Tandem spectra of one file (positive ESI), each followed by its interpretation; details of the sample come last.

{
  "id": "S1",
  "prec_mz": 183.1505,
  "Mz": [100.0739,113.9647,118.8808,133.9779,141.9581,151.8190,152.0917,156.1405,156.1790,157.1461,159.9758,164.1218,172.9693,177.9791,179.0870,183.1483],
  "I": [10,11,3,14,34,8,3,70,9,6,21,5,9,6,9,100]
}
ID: The ion is C10H19N2O+. This scan alone may not settle the call. Retention time: 195 s.

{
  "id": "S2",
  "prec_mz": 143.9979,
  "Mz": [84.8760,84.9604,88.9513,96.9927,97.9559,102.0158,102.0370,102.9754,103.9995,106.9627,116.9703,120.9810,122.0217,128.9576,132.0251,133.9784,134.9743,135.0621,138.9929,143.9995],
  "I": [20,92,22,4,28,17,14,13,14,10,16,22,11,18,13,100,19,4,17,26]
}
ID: Reads as inorganic or metal-containing ion. This scan alone may not settle the call. Retention time: 195 s.

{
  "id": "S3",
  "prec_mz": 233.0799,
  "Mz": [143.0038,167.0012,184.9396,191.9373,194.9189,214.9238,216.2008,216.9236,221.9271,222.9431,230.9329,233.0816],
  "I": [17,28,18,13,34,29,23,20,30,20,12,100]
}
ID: Tentative composition C11H14NaO4+. This ion alone may not settle the call. Some main peaks are unassigned, so the spectrum may be mixed. Retention time: 200 s.

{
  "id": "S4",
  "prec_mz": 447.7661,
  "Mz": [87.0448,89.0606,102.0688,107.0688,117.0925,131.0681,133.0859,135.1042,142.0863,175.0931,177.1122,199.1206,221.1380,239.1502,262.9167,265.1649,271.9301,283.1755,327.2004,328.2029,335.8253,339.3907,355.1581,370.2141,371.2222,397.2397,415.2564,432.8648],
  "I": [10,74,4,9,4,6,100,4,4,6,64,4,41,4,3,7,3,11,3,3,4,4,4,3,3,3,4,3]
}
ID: Small ions: 107.0688 C4H11O3+, 89.0606 C4H9O2+, 87.0448 C4H7O2+. Retention time: 201 s.

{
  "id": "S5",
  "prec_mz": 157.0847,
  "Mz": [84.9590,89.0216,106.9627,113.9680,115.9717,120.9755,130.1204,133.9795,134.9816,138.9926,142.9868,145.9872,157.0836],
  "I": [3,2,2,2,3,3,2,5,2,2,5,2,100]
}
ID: Reads as inorganic or metal-containing ion. This scan alone may not settle the call. Retention time: 202 s.

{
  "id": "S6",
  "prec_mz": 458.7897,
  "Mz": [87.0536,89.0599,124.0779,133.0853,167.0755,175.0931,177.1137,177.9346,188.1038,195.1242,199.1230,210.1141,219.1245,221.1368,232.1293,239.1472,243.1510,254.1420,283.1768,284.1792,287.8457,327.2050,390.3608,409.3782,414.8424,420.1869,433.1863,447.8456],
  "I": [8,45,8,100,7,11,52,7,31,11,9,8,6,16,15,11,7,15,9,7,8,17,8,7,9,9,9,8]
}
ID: Small ions: 89.0599 C4H9O2+, 87.0536 C3H7N2O+. Retention time: 202 s.

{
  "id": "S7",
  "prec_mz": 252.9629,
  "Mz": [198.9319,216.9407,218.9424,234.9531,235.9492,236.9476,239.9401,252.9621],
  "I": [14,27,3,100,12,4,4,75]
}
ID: Reads as inorganic or metal-containing ion. Retention time: 203 s.

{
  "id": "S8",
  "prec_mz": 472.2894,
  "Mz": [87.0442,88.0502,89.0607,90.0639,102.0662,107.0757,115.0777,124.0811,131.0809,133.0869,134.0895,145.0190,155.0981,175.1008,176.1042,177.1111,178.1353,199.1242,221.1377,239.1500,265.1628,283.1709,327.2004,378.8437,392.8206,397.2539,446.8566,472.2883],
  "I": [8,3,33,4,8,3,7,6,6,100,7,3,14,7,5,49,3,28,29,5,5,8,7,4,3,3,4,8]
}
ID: Small ions: 89.0607 C4H9O2+, 87.0442 C4H7O2+. Retention time: 205 s.

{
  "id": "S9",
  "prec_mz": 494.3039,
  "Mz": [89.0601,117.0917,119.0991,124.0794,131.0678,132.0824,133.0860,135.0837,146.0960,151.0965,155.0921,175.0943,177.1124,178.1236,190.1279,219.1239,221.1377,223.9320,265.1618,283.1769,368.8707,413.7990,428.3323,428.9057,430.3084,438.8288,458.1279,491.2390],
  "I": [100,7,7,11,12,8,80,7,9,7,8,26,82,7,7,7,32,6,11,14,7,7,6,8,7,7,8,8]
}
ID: Small ions: 89.0601 C4H9O2+. Retention time: 208 s.

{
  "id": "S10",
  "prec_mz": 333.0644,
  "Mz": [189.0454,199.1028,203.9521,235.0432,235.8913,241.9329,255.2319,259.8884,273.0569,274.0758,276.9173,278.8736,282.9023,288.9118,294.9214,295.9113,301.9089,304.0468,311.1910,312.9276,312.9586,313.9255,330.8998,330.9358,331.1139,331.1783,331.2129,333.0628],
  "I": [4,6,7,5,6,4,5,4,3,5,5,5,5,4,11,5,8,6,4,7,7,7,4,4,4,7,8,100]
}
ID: The ion is C12H14N4NaO4S+. This ion alone may not settle the call. Retention time: 208 s.

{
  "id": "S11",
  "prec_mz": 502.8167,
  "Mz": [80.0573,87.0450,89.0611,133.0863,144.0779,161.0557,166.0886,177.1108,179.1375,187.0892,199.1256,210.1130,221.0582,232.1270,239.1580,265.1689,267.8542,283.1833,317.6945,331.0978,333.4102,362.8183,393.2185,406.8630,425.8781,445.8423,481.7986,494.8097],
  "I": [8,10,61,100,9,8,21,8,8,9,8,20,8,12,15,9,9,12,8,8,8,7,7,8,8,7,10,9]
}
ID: Small ions: 89.0611 C4H9O2+, 87.0450 C4H7O2+. Retention time: 208 s.

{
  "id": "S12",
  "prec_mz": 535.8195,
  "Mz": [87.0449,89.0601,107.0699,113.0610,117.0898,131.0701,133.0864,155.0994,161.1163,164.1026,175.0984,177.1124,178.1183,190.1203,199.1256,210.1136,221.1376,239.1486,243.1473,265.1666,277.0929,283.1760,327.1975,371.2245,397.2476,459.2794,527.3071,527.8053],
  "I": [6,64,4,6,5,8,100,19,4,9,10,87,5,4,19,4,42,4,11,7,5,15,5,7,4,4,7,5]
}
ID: Small ions: 89.0601 C4H9O2+, 87.0449 C4H7O2+. Retention time: 210 s.

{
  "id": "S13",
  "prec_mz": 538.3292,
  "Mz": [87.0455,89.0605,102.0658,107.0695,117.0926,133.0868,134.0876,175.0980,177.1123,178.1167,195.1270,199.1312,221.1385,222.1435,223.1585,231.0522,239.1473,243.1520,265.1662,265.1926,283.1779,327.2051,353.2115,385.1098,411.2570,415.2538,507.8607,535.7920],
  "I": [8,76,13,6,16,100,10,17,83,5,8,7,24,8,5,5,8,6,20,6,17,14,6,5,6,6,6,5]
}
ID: Small ions: 107.0695 C4H11O3+, 89.0605 C4H9O2+, 87.0455 C4H7O2+. Retention time: 212 s.

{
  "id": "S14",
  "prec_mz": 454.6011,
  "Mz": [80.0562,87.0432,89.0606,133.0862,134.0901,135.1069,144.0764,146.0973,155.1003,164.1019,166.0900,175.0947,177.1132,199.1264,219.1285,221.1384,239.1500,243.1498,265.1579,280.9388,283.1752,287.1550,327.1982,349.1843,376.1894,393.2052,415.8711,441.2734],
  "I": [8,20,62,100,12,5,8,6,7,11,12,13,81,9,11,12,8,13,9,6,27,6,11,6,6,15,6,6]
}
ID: Small ions: 89.0606 C4H9O2+, 87.0432 C4H7O2+. Retention time: 223 s.

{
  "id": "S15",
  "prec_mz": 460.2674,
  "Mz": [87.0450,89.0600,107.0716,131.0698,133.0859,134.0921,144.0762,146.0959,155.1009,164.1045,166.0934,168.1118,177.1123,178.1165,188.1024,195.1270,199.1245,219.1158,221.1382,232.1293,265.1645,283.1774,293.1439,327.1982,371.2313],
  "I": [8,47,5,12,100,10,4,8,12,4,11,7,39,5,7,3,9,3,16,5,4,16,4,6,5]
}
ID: Small ions: 89.0600 C4H9O2+, 87.0450 C4H7O2+. Retention time: 223 s.

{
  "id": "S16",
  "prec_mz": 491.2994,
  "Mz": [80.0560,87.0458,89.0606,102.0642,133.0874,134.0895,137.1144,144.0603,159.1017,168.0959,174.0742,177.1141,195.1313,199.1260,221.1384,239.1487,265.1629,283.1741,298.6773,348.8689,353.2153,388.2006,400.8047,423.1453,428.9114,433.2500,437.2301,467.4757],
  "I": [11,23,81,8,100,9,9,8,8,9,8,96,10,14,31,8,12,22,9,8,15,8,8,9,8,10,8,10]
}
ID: Small ions: 89.0606 C4H9O2+, 87.0458 C4H7O2+. Retention time: 228 s.

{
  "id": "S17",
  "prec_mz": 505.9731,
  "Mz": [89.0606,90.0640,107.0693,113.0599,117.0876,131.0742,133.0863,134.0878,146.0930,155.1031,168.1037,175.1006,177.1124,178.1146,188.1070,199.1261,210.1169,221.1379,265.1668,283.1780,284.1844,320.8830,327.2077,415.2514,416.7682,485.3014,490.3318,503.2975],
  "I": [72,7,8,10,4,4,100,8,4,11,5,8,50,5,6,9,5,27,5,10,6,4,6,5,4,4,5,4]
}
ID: Small ions: 107.0693 C4H11O3+, 89.0606 C4H9O2+. Retention time: 229 s.

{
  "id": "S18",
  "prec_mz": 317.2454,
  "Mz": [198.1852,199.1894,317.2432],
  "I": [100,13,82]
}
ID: Tentative composition C16H33N2O4+. This scan alone may not settle the call. Retention time: 235 s.
Annotated peaks: 198.1852: C12H24NO+ | 317.2432: C16H33N2O4+ precursor

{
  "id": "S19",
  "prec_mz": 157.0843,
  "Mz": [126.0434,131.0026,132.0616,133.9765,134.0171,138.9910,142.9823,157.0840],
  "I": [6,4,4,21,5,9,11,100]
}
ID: Tentative composition C6H14NaO3+. This scan alone may not settle the call. Retention time: 236 s.

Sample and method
Species: Homo sapiens
Mass spectrometer: maXis
Preparation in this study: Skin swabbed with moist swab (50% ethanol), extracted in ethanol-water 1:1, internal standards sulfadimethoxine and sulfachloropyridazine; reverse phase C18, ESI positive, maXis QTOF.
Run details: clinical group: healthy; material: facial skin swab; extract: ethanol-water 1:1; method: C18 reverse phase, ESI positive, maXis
Data set: Shiseido skin samples
Keywords: skin, beauty products
MassIVE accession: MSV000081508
